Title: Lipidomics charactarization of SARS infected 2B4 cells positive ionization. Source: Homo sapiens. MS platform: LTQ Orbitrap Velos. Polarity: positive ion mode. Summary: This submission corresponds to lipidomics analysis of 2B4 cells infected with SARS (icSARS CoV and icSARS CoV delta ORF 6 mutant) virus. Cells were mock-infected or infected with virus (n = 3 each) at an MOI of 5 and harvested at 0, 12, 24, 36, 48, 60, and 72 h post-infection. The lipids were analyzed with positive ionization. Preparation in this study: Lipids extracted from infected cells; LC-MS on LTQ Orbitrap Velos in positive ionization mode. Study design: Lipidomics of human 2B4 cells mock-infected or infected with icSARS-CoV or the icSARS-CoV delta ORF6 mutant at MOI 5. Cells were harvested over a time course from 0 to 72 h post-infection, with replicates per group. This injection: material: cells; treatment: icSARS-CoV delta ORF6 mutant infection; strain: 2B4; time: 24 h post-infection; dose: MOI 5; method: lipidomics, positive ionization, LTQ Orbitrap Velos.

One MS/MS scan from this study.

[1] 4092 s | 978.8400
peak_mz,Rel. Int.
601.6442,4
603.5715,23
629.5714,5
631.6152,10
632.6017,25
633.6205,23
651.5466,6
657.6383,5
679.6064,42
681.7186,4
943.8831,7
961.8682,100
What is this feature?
Ion formula probably C63H110NO6+. The selected precursor is its M+2 isotope peak.
